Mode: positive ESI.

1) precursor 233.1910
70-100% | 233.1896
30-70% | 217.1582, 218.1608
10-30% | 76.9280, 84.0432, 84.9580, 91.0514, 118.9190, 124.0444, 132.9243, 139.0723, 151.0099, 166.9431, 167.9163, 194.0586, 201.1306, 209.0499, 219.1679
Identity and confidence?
Tentative composition C16H25O+. Some main peaks are unassigned, so the spectrum may be mixed. Eluted at 4.1 min.

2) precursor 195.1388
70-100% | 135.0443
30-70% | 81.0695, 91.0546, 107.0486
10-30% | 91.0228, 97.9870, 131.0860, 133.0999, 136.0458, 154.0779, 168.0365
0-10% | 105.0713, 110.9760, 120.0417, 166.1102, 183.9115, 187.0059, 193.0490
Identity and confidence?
C12H19O2+; most likely C12H18O2 as [M+H]+. No structure assigned. Eluted at 4.1 min.

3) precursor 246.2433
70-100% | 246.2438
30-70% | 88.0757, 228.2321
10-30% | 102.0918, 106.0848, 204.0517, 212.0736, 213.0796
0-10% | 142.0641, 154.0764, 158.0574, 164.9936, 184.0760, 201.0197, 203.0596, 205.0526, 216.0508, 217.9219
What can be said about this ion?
Ion formula C14H32NO2+; adduct and structure open. Eluted at 3.6 min.

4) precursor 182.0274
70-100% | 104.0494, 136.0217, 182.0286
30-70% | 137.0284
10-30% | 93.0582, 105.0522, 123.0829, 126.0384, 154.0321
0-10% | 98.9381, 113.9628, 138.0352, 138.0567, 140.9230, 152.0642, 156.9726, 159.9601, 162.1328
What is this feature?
C8H8NO2S+; most likely C8H7NO2S as [M+H]+. No structure assigned. Eluted at 3.8 min.
Chance of each structure for C8H7NO2S [M+H]+: [1,3]thiazolo[3,2-a]pyridine-8a-carboxylic acid, O=C(O)C12C=CC=CN1C=CS2 (8%); 2H-thieno[3,2-b]pyridine-4-carboxylic acid, O=C(O)N1C=CC=C2SCC=C21 (4%); 3-pyridin-2-yl-2-sulfanylprop-2-enoic acid, O=C(O)C(S)=Cc1ccccn1 (4%); something else (84%)
Assigned peaks: 182.0286: C8H8NO2S+ (precursor); 154.0321: C7H8NOS+ (loss of CO); 136.0217: C7H6NS+ (loss of CH2O2); 126.0384: C6H8NS+ (loss of C2O2); 104.0494: C7H6N+ (loss of CH2O2S); 93.0582: C6H7N+•

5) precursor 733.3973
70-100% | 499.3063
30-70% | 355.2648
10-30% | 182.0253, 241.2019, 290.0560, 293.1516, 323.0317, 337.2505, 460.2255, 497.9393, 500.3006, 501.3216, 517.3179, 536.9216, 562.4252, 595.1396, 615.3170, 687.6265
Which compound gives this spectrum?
Tentative composition C36H61O15+. This scan alone may not settle the call. Eluted at 3.9 min.

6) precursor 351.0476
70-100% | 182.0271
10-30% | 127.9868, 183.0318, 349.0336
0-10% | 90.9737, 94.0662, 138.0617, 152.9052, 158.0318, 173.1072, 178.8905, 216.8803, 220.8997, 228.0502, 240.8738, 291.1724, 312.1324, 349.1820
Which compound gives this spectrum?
Tentative composition C15H15N2O4S2+. This scan alone may not settle the call. Eluted at 3.6 min.
Assigned peaks: 182.0271: C8H8NO2S+; 173.1072: C11H13N2+; 94.0662: C6H8N+

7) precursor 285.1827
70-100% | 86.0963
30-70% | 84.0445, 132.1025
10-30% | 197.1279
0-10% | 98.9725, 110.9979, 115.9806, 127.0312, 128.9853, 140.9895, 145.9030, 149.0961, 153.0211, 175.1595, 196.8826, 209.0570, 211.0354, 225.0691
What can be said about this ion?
C14H25N2O4+; most likely C14H24N2O4 as [M+H]+. No structure assigned. This scan alone may not settle the call. Eluted at 3.5 min.
Assigned peaks: 197.1279: C10H17N2O2+ (loss of C4H8O2); 149.0961: C10H13O+; 132.1025: C6H14NO2+; 86.0963: C5H12N+; 84.0445: C4H6NO+

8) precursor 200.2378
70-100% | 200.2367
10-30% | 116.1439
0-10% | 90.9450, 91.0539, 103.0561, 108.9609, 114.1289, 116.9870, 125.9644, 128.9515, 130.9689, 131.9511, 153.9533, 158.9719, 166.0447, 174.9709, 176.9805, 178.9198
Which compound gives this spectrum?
Ion formula C13H30N+; adduct and structure open. Eluted at 3.8 min.

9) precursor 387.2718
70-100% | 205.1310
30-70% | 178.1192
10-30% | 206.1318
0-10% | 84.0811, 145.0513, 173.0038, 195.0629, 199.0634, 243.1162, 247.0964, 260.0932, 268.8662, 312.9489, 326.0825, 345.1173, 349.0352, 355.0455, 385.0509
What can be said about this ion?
Tentative composition C20H36N4NaO2+. This scan alone may not settle the call. Eluted at 3.4 min.
Assigned peaks: 205.1310: C10H18N2NaO+; 145.0513: C7H5N4+; 84.0811: C5H10N+

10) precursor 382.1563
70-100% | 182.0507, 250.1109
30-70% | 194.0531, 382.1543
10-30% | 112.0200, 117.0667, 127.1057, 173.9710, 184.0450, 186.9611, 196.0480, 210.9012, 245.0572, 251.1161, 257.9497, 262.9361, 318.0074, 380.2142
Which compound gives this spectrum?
[M+H]+ of C16H23N5O4S; best candidate, uncertain: CSc1nc(NCC=C(C)C)c2ncn(C3OC(CO)C(O)C3O)c2n1. Eluted at 3.9 min.
Chance of each structure for C16H23N5O4S [M+H]+: CSc1nc(NCC=C(C)C)c2ncn(C3OC(CO)C(O)C3O)c2n1 (68%); something else (32%)
Assigned peaks: 382.1543: C16H24N5O4S+ (precursor); 250.1109: C10H20NO4S+; 245.0572: C12H9N2O4+; 196.0480: C8H8N2O4+•; 182.0507: C6H8N5S+; 117.0667: C4H9N2O2+

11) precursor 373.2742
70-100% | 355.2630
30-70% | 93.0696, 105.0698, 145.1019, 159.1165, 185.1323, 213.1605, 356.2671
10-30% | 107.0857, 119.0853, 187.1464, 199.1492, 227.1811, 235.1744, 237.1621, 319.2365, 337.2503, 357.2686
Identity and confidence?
Ion formula C24H37O3+; adduct and structure open. Eluted at 4.0 min.

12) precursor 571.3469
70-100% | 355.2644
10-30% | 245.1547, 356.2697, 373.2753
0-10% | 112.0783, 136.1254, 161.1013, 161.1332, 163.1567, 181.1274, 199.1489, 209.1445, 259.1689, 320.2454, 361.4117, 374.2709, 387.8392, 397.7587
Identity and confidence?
C30H51O10+; most likely C30H50O10 as [M+H]+. No structure assigned. Some main peaks are unassigned, so the spectrum may be mixed. Eluted at 4.2 min.

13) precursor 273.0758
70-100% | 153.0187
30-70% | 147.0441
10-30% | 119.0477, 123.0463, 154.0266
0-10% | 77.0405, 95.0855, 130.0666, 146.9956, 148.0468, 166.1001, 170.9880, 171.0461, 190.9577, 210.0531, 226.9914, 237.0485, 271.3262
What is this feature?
Tentatively naringenin, O=C1CC(c2ccc(O)cc2)Oc2cc(O)cc(O)c21 or a related isomer (C15H12O5, [M+H]+). Eluted at 3.8 min.
Chance of each structure for C15H12O5 [M+H]+: Naringenin chalcone, O=C(C=Cc1ccc(O)cc1)c1c(O)cc(O)cc1O (26%); naringenin, O=C1CC(c2ccc(O)cc2)Oc2cc(O)cc(O)c21 (15%); something else (59%)
Assigned peaks: 154.0266: C7H6O4+•; 153.0187: C7H5O4+; 147.0441: C9H7O2+

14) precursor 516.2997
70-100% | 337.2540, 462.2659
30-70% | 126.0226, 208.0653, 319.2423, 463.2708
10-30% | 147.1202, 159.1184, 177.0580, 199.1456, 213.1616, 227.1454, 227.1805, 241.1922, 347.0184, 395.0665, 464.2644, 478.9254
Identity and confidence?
Tentatively Taurocholic acid, CC(CCC(=O)NCCS(=O)(=O)O)C1CCC2C3C(O)CC4CC(O)CCC4(C)C3CC(O)C12C or a related isomer (C26H45NO7S, [M+H]+). Likely class: Steroids and steroid derivatives. Eluted at 4.0 min.
Assigned peaks: 337.2540: C24H33O+; 319.2423: C24H31+; 227.1805: C17H23+; 227.1454: C13H23OS+; 208.0653: C7H14NO4S+; 177.0580: C7H13O3S+; 147.1202: C8H19S+; 126.0226: C2H8NO3S+

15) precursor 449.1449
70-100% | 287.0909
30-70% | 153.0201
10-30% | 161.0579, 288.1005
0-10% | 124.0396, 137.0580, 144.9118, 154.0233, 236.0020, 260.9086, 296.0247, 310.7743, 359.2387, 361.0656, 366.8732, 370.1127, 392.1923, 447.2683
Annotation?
Tentatively Isosakuranin, COc1ccc(C2CC(=O)c3c(O)cc(OC4OC(CO)C(O)C(O)C4O)cc3O2)cc1 or a related isomer (C22H24O10, [M+H]+). Likely class: Flavonoids. Eluted at 3.6 min.
Chance of each structure for C22H24O10 [M+H]+: Isosakuranin, COc1ccc(C2CC(=O)c3c(O)cc(OC4OC(CO)C(O)C(O)C4O)cc3O2)cc1 (20%); something else (80%)
Assigned peaks: 288.1005: C16H16O5+•; 287.0909: C16H15O5+

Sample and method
Source given for the study: multiple bacteria species
Mass spectrometer: maXis
Strain: Bacteroides sp. 9_1_42FAA
Time: 72 h anaerobic incubation
Material: bacterial culture
Extract: methanol
Method: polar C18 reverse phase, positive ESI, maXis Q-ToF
Medium: fecal culture medium with bile salts
Study: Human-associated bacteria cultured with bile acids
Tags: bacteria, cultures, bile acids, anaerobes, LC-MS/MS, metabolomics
